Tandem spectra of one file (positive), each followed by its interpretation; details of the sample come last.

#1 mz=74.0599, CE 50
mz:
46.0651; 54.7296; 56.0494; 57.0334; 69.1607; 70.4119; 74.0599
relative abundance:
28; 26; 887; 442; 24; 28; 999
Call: Fragment formulas: 57.0334 C3H5O+, 56.0494 C3H6N+. Likely formula C3H7NO ([M+H]+, ion C3H8NO+). Eluted at 12.5 min.
Ranked candidates for C3H7NO [M+H]+: 39% Aminoacetone, CC(=O)CN; 9% Propanamide, CCC(N)=O; 3% 2-aminoprop-2-en-1-ol, C=C(N)CO; 49% none of these

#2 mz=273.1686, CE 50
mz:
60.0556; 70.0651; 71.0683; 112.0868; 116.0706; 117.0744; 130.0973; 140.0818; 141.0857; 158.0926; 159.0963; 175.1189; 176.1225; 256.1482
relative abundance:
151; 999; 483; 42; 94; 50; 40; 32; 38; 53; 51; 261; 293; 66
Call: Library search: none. Formula: undetermined. Low-mass fragments fit 158.0926 C6H12N3O2+, 70.0651 C4H8N+. The spectrum may be mixed. Eluted at 12.5 min.

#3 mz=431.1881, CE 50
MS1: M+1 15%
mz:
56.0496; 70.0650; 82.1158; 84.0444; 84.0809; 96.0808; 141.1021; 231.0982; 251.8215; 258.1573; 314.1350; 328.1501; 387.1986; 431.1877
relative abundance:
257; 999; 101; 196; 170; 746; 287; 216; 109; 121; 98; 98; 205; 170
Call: Fragment formulas: 141.1021 C7H13N2O+, 96.0808 C6H10N+, 70.0650 C4H8N+, 56.0496 C3H6N+. Best ion formula, uncertain: C16H27N6O8+. Eluted at 12.5 min.

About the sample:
Source: Escherichia coli
MS platform: Thermo Orbitrap Exploris 240
Sample: dose: 4x MIC; strain: clinical isolate; time: 0 h; material: culture supernatant
Project: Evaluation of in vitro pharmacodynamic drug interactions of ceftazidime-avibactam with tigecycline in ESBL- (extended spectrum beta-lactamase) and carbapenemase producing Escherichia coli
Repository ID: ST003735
